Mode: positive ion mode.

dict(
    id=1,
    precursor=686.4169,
    ms2={286.181: 999, 284.165: 619, 302.176: 403, 211.148: 234, 183.152: (210, "C10H19N2O+"), 401.245: 170, 287.184: 163, 189.090: (115, "C8H9N6+"), 86.098: (102, "C5H12N+"), 285.168: 98, 373.251: (80, "C22H33N2O3+"), 171.079: 74, 303.179: 70, 189.126: (64, "C8H17N2O3+"), 385.248: 46}
)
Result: Likely formula C31H55N7O10 ([M+H]+, ion C31H56N7O10+). This scan alone may not settle the call. RT 3.7 min.

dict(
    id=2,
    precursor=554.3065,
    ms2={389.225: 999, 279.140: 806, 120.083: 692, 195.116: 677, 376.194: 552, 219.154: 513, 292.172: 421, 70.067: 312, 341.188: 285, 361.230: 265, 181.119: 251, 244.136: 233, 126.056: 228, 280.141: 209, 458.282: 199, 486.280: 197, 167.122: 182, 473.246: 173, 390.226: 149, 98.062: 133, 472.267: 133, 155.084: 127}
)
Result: Low-mass fragments fit 120.083 C8H10N+, 98.062 C5H8NO+. Commonly read as 120.083 (phenylalanine immonium), though other structures fit. No formula scored well. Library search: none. RT 3.7 min.

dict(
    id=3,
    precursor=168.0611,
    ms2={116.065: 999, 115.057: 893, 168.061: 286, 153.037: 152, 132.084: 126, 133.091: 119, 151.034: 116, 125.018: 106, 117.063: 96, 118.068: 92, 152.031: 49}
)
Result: Precursor loses NH3 to 151.034, HCl to 132.084. No formula scored well. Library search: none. RT 3.8 min.

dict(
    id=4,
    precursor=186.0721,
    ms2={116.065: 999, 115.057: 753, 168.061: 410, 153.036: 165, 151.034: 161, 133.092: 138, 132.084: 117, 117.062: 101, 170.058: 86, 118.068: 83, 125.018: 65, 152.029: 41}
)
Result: Precursor loses H2O to 168.061, H2O + NH3 to 151.034. No formula scored well. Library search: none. RT 3.8 min.

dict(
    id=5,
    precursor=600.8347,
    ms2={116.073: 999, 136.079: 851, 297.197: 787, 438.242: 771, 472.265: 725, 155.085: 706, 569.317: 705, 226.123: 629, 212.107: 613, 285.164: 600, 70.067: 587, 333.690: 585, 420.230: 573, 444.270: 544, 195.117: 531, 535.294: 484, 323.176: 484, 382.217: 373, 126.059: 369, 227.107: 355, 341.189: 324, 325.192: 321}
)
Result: No formula scored well. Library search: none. RT 3.8 min.

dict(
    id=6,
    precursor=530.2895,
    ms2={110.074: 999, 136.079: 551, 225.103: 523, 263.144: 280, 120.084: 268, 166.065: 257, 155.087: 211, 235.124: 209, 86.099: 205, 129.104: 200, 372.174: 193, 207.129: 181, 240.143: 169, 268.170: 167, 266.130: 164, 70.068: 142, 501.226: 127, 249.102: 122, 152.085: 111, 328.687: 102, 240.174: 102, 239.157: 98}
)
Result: Low-mass fragments fit 155.087 C12H11+, 129.104 C6H13N2O+. No formula scored well. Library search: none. RT 3.9 min.

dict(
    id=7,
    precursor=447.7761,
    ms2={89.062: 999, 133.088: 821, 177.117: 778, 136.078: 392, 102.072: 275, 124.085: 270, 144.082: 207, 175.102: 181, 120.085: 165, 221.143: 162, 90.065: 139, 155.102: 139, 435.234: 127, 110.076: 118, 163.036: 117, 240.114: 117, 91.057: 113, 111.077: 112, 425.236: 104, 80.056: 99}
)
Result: Low-mass fragments fit 144.082 C10H10N+, 89.062 C4H9O2+. Commonly read as 89.062 (polyethylene glycol unit), though other structures fit. No formula scored well. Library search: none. RT 4.0 min.

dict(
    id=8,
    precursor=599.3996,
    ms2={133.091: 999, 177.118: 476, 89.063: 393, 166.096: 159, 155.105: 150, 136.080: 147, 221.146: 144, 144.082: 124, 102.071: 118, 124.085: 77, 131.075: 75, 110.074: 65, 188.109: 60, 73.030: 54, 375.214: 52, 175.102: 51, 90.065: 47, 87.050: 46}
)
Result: Low-mass fragments fit 144.082 C10H10N+, 73.030 C3H5O2+. No formula scored well. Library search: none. RT 4.3 min.

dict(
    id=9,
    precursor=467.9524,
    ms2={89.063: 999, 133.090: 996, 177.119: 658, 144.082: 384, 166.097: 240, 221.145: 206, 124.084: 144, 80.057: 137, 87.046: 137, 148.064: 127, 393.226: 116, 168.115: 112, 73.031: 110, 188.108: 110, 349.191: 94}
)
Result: Low-mass fragments fit 144.082 C10H10N+, 87.046 C4H7O2+. No formula scored well. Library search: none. RT 4.4 min.

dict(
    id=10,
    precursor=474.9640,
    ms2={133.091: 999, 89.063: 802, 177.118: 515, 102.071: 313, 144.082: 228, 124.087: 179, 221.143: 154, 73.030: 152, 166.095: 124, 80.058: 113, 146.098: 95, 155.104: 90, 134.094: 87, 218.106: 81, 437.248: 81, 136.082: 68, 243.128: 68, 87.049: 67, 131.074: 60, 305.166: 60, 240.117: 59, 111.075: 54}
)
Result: Low-mass fragments fit 146.098 C10H12N+, 144.082 C10H10N+, 73.030 C3H5O2+. No formula scored well. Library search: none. RT 4.4 min.

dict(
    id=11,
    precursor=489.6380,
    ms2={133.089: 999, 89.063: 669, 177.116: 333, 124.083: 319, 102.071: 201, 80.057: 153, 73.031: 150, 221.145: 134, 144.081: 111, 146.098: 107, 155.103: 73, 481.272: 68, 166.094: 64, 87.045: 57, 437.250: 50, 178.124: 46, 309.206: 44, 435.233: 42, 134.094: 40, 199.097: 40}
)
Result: Low-mass fragments fit 146.098 C10H12N+, 87.045 C4H7O2+. No formula scored well. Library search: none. RT 4.5 min.

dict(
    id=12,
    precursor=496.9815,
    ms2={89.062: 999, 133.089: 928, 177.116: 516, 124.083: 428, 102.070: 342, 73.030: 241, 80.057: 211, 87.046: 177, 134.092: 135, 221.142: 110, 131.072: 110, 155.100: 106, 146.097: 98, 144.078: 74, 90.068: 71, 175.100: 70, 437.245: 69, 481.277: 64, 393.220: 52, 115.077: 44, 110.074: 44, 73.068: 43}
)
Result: Low-mass fragments fit 146.097 C10H12N+, 73.030 C3H5O2+. No formula scored well. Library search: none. RT 4.5 min.

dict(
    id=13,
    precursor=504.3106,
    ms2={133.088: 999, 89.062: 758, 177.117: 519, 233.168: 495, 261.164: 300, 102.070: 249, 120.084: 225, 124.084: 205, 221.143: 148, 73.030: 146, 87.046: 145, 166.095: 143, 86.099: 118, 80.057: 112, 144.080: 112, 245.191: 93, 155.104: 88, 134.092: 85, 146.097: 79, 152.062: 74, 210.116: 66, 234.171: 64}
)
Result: Low-mass fragments fit 87.046 C4H7O2+, 73.030 C3H5O2+. No formula scored well. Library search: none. RT 4.5 min.

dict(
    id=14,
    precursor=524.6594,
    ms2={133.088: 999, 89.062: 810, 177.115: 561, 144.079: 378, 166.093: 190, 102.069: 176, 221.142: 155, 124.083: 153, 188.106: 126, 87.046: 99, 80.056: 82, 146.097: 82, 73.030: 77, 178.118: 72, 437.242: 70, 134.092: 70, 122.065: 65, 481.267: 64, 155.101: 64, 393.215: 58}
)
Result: Low-mass fragments fit 146.097 C10H12N+, 89.062 C4H9O2+, 87.046 C4H7O2+. Commonly read as 89.062 (polyethylene glycol unit), though other structures fit. No formula scored well. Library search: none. RT 4.5 min.

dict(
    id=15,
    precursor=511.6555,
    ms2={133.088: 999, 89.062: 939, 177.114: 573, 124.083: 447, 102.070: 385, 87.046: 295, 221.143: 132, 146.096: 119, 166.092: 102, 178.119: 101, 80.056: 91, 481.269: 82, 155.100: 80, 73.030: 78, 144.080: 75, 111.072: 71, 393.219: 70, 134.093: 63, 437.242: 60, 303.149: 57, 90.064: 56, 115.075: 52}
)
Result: Low-mass fragments fit 87.046 C4H7O2+, 73.030 C3H5O2+. No formula scored well. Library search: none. RT 4.5 min.

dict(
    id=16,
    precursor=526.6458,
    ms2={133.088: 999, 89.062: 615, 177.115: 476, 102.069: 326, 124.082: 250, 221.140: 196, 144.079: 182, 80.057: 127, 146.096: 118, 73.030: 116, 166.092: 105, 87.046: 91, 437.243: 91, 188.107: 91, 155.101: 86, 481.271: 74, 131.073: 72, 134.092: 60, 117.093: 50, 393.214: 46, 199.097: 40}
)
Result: Low-mass fragments fit 117.093 C6H13O2+, 89.062 C4H9O2+, 87.046 C4H7O2+, 73.030 C3H5O2+. Commonly read as 89.062 (polyethylene glycol unit), though other structures fit. No formula scored well. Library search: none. RT 4.5 min.

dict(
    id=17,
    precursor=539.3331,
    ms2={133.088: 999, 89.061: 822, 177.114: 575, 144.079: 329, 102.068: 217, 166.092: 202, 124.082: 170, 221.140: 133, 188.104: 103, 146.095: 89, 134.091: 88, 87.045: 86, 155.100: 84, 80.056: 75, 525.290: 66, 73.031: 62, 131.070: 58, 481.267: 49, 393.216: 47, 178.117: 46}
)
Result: Low-mass fragments fit 89.061 C4H9O2+, 87.045 C4H7O2+. Commonly read as 89.061 (polyethylene glycol unit), though other structures fit. No formula scored well. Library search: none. RT 4.5 min.

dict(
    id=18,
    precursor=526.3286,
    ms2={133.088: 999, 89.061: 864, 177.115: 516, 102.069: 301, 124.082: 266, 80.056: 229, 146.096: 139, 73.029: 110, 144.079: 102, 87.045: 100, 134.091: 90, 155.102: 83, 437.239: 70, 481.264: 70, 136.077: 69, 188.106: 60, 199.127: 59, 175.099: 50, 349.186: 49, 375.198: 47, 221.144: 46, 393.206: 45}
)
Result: Low-mass fragments fit 89.061 C4H9O2+, 87.045 C4H7O2+, 73.029 C3H5O2+. Commonly read as 89.061 (polyethylene glycol unit), though other structures fit. No formula scored well. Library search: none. RT 4.6 min.

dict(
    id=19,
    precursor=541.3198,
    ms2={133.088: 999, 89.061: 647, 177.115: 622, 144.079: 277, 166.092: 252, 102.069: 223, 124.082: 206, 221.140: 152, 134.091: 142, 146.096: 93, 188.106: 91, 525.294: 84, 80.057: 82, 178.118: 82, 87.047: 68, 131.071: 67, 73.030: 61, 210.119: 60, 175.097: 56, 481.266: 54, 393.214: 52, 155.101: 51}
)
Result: Low-mass fragments fit 89.061 C4H9O2+, 73.030 C3H5O2+. Commonly read as 89.061 (polyethylene glycol unit), though other structures fit. No formula scored well. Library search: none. RT 4.6 min.

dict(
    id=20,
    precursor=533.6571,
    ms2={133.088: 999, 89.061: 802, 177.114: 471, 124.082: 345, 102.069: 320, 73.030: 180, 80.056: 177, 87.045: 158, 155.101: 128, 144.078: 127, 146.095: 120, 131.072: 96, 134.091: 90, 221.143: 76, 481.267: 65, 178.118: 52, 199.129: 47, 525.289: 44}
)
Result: Low-mass fragments fit 89.061 C4H9O2+, 87.045 C4H7O2+, 73.030 C3H5O2+. Commonly read as 89.061 (polyethylene glycol unit), though other structures fit. No formula scored well. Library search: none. RT 4.6 min.

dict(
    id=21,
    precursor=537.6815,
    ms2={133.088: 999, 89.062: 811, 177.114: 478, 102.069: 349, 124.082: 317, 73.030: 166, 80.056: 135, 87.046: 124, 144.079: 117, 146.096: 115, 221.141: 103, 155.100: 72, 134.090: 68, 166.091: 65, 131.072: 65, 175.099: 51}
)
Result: Low-mass fragments fit 89.062 C4H9O2+, 87.046 C4H7O2+, 73.030 C3H5O2+. Commonly read as 89.062 (polyethylene glycol unit), though other structures fit. No formula scored well. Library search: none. RT 4.6 min.

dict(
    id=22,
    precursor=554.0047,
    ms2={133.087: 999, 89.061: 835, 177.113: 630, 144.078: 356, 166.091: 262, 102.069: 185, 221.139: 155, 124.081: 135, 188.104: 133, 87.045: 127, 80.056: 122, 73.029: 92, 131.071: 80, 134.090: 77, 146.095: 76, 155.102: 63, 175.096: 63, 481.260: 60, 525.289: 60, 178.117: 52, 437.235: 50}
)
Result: Low-mass fragments fit 89.061 C4H9O2+, 87.045 C4H7O2+, 73.029 C3H5O2+. Commonly read as 89.061 (polyethylene glycol unit), though other structures fit. No formula scored well. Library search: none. RT 4.6 min.

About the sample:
Sample origin: Homo sapiens
Instrument: maXis
Preparation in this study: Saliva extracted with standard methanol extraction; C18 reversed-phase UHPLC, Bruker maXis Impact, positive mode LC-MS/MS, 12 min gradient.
Extract: methanol
Time: time point 1
Treatment: before tooth brushing
Material: saliva
Study: SEED - Saliva Metabolomics
